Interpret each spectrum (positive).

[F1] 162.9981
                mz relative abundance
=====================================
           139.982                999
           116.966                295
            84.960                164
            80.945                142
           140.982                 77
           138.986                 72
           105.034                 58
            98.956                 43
Likely inorganic or metal-containing ion. (p = 0.80). Retention time: 0.9 min.

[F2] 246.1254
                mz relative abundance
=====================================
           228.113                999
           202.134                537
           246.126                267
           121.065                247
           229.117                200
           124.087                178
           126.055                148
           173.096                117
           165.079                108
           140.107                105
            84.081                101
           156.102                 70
C13H16N3O2+; most likely C13H15N3O2 as [M+H]+. No structure assigned. (p = 0.76). Retention time: 1.0 min.
Peak assignments: 84.081 = C5H10N+; 121.065 = C8H9O+; 124.087 = C6H10N3+; 126.055 = C6H8NO2+; 173.096 = C12H13O+ loss of CH3N3O; 202.134 = C12H16N3+ loss of CO2; 228.113 = C13H14N3O+ loss of H2O; 246.126 = precursor

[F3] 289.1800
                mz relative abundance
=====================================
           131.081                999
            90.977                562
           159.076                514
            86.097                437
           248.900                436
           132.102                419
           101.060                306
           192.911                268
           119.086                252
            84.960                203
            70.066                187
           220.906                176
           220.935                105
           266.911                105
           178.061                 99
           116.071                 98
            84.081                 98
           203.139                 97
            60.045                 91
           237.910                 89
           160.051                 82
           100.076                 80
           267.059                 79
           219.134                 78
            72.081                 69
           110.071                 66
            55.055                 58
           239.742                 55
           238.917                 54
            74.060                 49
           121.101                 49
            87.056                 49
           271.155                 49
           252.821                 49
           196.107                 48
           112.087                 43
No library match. No formula scored well. Low-mass fragments fit 119.086 C9H11+, 86.097 C5H12N+, 84.081 C5H10N+, 72.081 C4H10N+, 70.066 C4H8N+, 60.045 C2H6NO+, 55.055 C4H7+. Often a marker: 86.097 (leucine or isoleucine immonium), 70.066 (proline immonium); isomers are possible. Retention time: 1.0 min.

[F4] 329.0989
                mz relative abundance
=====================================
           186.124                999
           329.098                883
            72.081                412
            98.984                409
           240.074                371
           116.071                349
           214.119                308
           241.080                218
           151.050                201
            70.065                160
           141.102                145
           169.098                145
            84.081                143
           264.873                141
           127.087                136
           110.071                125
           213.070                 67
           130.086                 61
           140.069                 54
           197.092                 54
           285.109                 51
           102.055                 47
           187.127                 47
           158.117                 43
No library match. No formula scored well. Low-mass fragments fit 116.071 C5H10NO2+, 84.081 C5H10N+, 72.081 C4H10N+, 70.065 C4H8N+. Often a marker: 70.065 (proline immonium); isomers are possible. Retention time: 1.0 min.

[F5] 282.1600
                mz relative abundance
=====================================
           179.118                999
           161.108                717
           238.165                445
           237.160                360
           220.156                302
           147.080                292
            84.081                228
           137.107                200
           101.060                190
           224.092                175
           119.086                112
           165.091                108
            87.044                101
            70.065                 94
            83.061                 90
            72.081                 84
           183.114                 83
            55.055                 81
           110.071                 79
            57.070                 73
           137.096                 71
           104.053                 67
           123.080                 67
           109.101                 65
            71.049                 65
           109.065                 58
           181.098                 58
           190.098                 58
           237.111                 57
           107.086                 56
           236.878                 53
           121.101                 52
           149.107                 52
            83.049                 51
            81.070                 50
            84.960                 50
C17H20N3O+; most likely C17H19N3O as [M+H]+. No structure assigned. This scan alone may not settle the call. (p = 0.74). Retention time: 1.0 min.
Peak assignments: 55.055 = C4H7+; 57.070 = C4H9+; 70.065 = C4H8N+; 71.049 = C4H7O+; 72.081 = C4H10N+; 81.070 = C6H9+; 83.049 = C5H7O+; 83.061 = C4H7N2+; 84.081 = C5H10N+; 107.086 = C8H11+; 109.065 = C7H9O+; 109.101 = C8H13+; 110.071 = C5H8N3+; 119.086 = C9H11+; 123.080 = C8H11O+; 137.096 = C9H13O+; 137.107 = C8H13N2+; 147.080 = C10H11O+; 149.107 = C9H13N2+; 161.108 = C10H13N2+; 179.118 = C10H15N2O+; 190.098 = C10H12N3O+ loss of C7H8

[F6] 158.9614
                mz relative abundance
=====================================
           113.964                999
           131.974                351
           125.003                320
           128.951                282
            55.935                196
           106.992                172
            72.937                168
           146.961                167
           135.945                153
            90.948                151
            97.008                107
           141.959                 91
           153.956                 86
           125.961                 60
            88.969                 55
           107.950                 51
Likely inorganic or metal-containing ion. (p = 0.80). Retention time: 1.0 min.

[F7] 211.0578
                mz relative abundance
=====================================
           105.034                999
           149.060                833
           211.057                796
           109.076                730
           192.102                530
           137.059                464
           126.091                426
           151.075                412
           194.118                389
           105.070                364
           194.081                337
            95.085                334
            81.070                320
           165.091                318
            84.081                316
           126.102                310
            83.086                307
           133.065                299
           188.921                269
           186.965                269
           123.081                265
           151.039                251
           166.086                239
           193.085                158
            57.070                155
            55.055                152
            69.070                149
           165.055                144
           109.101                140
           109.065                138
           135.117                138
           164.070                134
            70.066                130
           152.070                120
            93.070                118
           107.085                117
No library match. No formula scored well. Low-mass fragments fit 83.086 C6H11+, 81.070 C6H9+, 69.070 C5H9+, 57.070 C4H9+, 55.055 C4H7+. Retention time: 1.0 min.

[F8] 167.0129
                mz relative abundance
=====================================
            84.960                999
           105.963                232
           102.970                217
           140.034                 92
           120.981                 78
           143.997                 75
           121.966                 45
Likely inorganic or metal-containing ion. (p = 0.80). Retention time: 1.0 min.

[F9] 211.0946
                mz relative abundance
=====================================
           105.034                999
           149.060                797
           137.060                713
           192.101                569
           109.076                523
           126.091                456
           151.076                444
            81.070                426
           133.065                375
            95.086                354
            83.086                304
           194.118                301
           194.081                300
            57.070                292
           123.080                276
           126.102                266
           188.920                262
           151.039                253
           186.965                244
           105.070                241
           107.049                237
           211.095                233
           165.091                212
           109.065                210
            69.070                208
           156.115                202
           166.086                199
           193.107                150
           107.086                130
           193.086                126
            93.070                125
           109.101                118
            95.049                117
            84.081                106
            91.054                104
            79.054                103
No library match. No formula scored well. Low-mass fragments fit 109.101 C8H13+, 109.076 C6H9N2+, 105.070 C8H9+, 95.086 C7H11+, 93.070 C7H9+, 91.054 C7H7+, 83.086 C6H11+, 81.070 C6H9+, 69.070 C5H9+, 57.070 C4H9+. Retention time: 1.0 min.

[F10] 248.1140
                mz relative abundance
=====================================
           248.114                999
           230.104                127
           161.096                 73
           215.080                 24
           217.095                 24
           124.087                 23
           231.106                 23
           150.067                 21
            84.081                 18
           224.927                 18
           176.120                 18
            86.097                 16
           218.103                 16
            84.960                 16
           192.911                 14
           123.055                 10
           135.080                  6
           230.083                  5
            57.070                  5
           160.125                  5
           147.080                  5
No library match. No formula scored well. Losses from the precursor: H2O to 230.104, CH2O to 218.103. Low-mass fragments fit 86.097 C5H12N+, 84.081 C5H10N+. Retention time: 1.0 min.

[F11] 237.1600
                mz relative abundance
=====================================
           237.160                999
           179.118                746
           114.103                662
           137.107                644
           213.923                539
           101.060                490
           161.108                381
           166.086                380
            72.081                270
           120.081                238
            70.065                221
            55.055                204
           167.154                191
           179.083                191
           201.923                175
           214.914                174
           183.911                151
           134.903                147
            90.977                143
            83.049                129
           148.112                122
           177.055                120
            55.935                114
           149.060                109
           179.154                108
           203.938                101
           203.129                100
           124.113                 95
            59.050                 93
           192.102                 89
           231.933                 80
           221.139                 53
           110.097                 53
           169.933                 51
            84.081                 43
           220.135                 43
C13H21N2O2+; most likely C13H20N2O2 as [M+H]+. No structure assigned. (p = 0.72). Retention time: 1.0 min.
Peak assignments: 55.055 = C4H7+; 59.050 = C3H7O+; 70.065 = C4H8N+; 72.081 = C4H10N+; 83.049 = C5H7O+; 84.081 = C5H10N+; 101.060 = C5H9O2+; 110.097 = C7H12N+; 120.081 = C8H10N+; 124.113 = C8H14N+; 137.107 = C8H13N2+; 148.112 = C10H14N+ loss of C3H7NO2; 149.060 = C9H9O2+ loss of C4H12N2; 161.108 = C10H13N2+ loss of C3H8O2; 166.086 = C9H12NO2+ loss of C4H9N; 167.154 = C10H19N2+ loss of C3H2O2; 179.083 = C9H11N2O2+ loss of C4H10; 179.118 = C10H15N2O+ loss of C3H6O; 179.154 = C11H19N2+ loss of C2H2O2; 192.102 = C11H14NO2+ loss of C2H7N; 220.135 = C13H18NO2+ loss of NH3; 237.160 = precursor

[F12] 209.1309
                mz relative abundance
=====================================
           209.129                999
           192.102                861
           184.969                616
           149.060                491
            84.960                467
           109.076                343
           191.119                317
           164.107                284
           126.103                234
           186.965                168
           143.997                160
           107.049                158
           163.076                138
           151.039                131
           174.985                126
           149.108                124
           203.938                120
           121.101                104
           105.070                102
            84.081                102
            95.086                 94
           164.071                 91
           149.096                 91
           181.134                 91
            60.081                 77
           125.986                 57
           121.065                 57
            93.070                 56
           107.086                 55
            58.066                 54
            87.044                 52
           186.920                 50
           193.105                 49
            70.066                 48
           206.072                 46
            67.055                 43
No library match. No formula scored well. Low-mass fragments fit 107.086 C8H11+, 105.070 C8H9+, 95.086 C7H11+, 93.070 C7H9+, 70.066 C4H8N+, 67.055 C5H7+, 60.081 C3H10N+, 58.066 C3H8N+. Retention time: 1.1 min.

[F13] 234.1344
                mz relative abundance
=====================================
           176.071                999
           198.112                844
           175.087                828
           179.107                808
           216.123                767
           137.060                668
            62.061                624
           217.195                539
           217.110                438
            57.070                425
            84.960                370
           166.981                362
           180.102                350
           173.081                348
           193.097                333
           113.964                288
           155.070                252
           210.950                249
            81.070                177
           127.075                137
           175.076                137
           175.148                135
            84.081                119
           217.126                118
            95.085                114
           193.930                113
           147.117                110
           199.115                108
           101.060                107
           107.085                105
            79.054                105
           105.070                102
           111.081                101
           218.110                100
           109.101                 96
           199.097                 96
C10H20NO5+; most likely C10H19NO5 as [M+H]+. No structure assigned. Retention time: 1.1 min.

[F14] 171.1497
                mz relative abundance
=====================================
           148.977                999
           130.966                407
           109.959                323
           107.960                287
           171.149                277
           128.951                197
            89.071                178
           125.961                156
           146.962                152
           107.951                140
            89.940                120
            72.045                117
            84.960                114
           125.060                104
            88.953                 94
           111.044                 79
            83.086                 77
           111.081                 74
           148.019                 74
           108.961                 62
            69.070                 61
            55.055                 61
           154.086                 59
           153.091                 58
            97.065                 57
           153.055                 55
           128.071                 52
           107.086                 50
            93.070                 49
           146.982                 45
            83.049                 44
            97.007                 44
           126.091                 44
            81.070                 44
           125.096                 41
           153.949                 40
Best ion formula, uncertain: C9H19N2O+. Some main peaks are unassigned, so the spectrum may be mixed. Retention time: 1.1 min.

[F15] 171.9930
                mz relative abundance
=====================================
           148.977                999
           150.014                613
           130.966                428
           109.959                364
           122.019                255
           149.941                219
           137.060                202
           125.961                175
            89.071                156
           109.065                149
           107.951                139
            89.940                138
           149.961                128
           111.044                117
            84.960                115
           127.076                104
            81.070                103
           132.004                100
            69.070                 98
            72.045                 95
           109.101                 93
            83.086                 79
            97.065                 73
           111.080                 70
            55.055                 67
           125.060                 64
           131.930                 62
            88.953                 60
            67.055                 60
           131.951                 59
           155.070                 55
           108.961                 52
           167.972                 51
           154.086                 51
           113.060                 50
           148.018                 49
Likely inorganic or metal-containing ion. This scan alone may not settle the call. (p = 0.78). Retention time: 1.1 min.

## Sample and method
Sample origin: Rattus norvegicus
MS platform: Q Exactive
Material: feces
Dataset: ONR RatStudy
Accession: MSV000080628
